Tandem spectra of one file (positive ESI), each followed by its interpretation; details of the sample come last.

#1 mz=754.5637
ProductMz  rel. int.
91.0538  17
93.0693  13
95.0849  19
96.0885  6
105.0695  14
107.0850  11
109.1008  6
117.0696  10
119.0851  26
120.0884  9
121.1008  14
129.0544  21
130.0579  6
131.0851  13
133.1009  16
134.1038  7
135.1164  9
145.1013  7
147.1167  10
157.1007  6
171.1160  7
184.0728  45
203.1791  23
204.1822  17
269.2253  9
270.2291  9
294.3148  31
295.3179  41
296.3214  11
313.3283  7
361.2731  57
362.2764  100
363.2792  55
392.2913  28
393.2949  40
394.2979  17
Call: Small ions: 171.1160 C13H15+, 157.1007 C12H13+, 147.1167 C11H15+, 145.1013 C11H13+, 135.1164 C10H15+, 133.1009 C10H13+, 131.0851 C10H11+, 129.0544 C6H9O3+, 121.1008 C9H13+, 119.0851 C9H11+, 117.0696 C9H9+, 109.1008 C8H13+, 107.0850 C8H11+, 105.0695 C8H9+, 95.0849 C7H11+, 93.0693 C7H9+, 91.0538 C7H7+. Often a marker: 91.0538 (benzyl or tropylium); isomers are possible. No confident formula. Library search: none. Retention 21.9 min.

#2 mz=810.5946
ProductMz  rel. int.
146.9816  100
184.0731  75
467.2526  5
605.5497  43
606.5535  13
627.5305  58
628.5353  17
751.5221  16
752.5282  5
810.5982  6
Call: Composition C44H86NNaO8P+; not identified further. This scan alone may not settle the call. Retention 22.0 min.
Peak assignments: 810.5982 precursor; 751.5221 C41H77NaO8P+; 605.5497 C39H73O4+; 467.2526 C23H41NaO6P+; 146.9816 C2H5NaO4P+

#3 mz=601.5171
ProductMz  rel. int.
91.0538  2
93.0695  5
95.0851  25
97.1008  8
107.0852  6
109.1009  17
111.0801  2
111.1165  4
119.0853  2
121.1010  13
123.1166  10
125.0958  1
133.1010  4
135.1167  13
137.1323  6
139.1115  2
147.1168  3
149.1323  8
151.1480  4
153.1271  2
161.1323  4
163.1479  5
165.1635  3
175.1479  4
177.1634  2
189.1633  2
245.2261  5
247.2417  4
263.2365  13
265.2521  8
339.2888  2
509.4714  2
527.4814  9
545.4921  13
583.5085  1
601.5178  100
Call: Tentative composition C39H69O4+. Retention 22.5 min.
Peak assignments: 601.5178 precursor; 583.5085 C39H67O3+; 545.4921 C36H65O3+; 527.4814 C36H63O2+; 509.4714 C36H61O+; 339.2888 C21H39O3+; 265.2521 C18H33O+; 263.2365 C18H31O+; 247.2417 C18H31+; 245.2261 C18H29+; 189.1633 C14H21+; 177.1634 C13H21+; 175.1479 C13H19+; 165.1635 C12H21+; 163.1479 C12H19+; 161.1323 C12H17+; 153.1271 C10H17O+; 151.1480 C11H19+; 149.1323 C11H17+; 147.1168 C11H15+; 139.1115 C9H15O+; 137.1323 C10H17+; 135.1167 C10H15+; 133.1010 C10H13+; 125.0958 C8H13O+; 123.1166 C9H15+; 121.1010 C9H13+; 119.0853 C9H11+; 111.1165 C8H15+; 111.0801 C7H11O+; 109.1009 C8H13+; 107.0852 C8H11+; 97.1008 C7H13+; 95.0851 C7H11+; 93.0695 C7H9+; 91.0538 C7H7+

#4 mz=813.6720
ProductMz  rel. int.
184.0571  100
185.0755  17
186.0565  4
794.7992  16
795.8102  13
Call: Tentative composition C47H92N2O6P+. What was isolated is the M+2 isotope of that ion. Retention 22.3 min.

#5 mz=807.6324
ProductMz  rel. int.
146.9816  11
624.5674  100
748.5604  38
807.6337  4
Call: Tentatively the lipid SM 40:2;O2 (C45H89N2O6P, [M+Na]+). Retention 22.3 min.
Peak assignments: 807.6337 precursor; 748.5604 C42H80NNaO6P+; 146.9816 C2H5NaO4P+

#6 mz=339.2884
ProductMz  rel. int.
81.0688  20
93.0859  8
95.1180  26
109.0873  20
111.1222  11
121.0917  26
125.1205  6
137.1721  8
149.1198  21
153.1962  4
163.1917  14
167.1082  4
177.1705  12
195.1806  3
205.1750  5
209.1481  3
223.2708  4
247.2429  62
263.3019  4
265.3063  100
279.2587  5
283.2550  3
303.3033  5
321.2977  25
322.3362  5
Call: Composition C21H39O3+; not identified further. This scan alone may not settle the call. Retention 22.6 min.

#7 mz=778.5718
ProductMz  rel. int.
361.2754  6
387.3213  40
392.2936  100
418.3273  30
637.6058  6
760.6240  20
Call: Tentative composition C45H81NO7P+. Retention 22.0 min.
Peak assignments: 392.2936 C27H38NO+

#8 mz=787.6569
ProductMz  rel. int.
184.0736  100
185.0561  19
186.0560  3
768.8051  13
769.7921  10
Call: Tentatively the lipid SM 40:2;O2 (C45H89N2O6P, [M+H]+). What was isolated is the M+2 isotope of that ion. Retention 22.4 min.

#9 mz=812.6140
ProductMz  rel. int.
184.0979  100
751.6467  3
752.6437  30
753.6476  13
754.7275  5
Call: Tentative composition C46H87NO8P+. Retention 21.9 min.

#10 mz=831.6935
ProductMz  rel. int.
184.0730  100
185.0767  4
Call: C47H96N2O7P+; most likely C47H95N2O7P as [M+H]+. No structure assigned. Retention 22.6 min.
Peak assignments: 184.0730 C5H15NO4P+

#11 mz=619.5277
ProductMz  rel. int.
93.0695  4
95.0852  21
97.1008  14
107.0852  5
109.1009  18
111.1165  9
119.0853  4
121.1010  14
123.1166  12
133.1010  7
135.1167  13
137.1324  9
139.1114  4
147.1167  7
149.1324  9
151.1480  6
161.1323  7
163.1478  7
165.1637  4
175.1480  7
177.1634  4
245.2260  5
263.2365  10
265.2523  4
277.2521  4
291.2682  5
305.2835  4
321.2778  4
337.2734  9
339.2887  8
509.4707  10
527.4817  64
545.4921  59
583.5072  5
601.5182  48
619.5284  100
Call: Tentative composition C39H71O5+. Retention 22.6 min.
Peak assignments: 619.5284 precursor; 601.5182 C39H69O4+; 583.5072 C39H67O3+; 545.4921 C36H65O3+; 527.4817 C36H63O2+; 509.4707 C36H61O+; 339.2887 C21H39O3+; 337.2734 C21H37O3+; 321.2778 C21H37O2+; 305.2835 C21H37O+; 291.2682 C20H35O+; 277.2521 C19H33O+; 265.2523 C18H33O+; 263.2365 C18H31O+; 245.2260 C18H29+; 177.1634 C13H21+; 175.1480 C13H19+; 165.1637 C12H21+; 163.1478 C12H19+; 161.1323 C12H17+; 151.1480 C11H19+; 149.1324 C11H17+; 147.1167 C11H15+; 139.1114 C9H15O+; 137.1324 C10H17+; 135.1167 C10H15+; 133.1010 C10H13+; 123.1166 C9H15+; 121.1010 C9H13+; 119.0853 C9H11+; 111.1165 C8H15+; 109.1009 C8H13+; 107.0852 C8H11+; 97.1008 C7H13+; 95.0852 C7H11+; 93.0695 C7H9+

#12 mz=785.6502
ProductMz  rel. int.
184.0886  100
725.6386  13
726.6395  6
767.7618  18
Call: Likely the lipid SM 40:2;O2 (C45H89N2O6P, [M+H]+). Retention 22.0 min.

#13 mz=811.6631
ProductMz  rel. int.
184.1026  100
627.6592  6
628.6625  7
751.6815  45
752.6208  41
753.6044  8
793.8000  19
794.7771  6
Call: Tentative composition C47H92N2O6P+. This scan alone may not settle the call. Retention 22.1 min.

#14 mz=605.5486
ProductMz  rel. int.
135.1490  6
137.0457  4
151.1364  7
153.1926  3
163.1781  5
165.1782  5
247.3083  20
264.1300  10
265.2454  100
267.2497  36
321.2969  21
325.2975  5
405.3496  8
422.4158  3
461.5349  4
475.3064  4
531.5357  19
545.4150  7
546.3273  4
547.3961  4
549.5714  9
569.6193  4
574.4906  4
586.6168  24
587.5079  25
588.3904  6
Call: Tentative composition C39H73O4+. Retention 22.4 min.

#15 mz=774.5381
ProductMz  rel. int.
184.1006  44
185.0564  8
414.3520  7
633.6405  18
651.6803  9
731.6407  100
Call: Tentative composition C43H78NNaO7P+. This scan alone may not settle the call. Some main peaks are unassigned, so the spectrum may be mixed. Retention 21.9 min.

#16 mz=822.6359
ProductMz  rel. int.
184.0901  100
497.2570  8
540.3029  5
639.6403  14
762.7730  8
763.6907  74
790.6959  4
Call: Tentative composition C48H89NO7P+. This scan alone may not settle the call. Retention 21.7 min.

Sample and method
MS platform: LTQ Velos ETD
Run type: pooled QC
Method: LC-MS/MS lipidomics positive mode
Dataset: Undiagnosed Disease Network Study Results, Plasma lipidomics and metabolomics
